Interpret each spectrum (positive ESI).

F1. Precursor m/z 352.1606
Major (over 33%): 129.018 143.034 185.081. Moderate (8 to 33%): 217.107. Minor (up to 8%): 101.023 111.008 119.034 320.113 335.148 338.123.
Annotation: [M+NH4]+ of C14H22O9; a weak lead is CCCCOC(=O)COC(=O)CC(O)(CC(=O)OC)C(=O)OC or something close to it. Class: Carboxylic acids and derivatives. It comes off at 7.6 min.
Annotated peaks: 101.023: C4H5O3+ | 111.008: C5H3O3+ | 119.034: C4H7O4+ | 129.018: C5H5O4+ | 143.034: C6H7O4+ | 185.081: C9H13O4+ | 217.107: C10H17O5+

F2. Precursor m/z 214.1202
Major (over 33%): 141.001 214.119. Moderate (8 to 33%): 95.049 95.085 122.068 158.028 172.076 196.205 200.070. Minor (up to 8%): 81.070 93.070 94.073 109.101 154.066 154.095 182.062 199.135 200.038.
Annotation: Low-mass fragments fit 109.101 C8H13+, 95.085 C7H11+, 95.049 C6H7O+, 93.070 C7H9+, 81.070 C6H9+. Formula: undetermined. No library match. It comes off at 7.8 min.

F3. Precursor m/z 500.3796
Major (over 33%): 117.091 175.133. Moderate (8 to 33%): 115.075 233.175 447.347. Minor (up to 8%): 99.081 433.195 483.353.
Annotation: [M+NH4]+ of C24H50O9, probably PPG (8), CC(O)COC(C)COC(C)COC(C)COC(C)COC(C)COC(C)COC(C)CO. It comes off at 7.8 min.
Ranked candidates for C24H50O9 [M+NH4]+: 0.73 PPG (8), CC(O)COC(C)COC(C)COC(C)COC(C)COC(C)COC(C)COC(C)CO | 0.05 OCCCOCCCOCCCOCCCOCCCOCCCOCCCOCCCO | 0.04 CC(O)COC(C)COC(C)COC(C)COCC(C)OCC(C)OCC(C)OCC(C)O | 0.18 something else
Annotated peaks: 99.081: C6H11O+ | 115.075: C6H11O2+ | 117.091: C6H13O2+ | 175.133: C9H19O3+ | 233.175: C12H25O4+ | 483.353: C24H51O9+ (loss of NH3)

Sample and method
Source given for the study: Coral reef
Preparation in this study: Solid-phase extraction of dissolved organic matter from seawater incubations; LC-MS/MS on Q Exactive; feature-based molecular networking with MZmine2.
Sample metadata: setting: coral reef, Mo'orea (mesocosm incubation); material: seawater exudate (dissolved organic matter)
Data set: IIN - Coral Reef Metabolites Moorea
MassIVE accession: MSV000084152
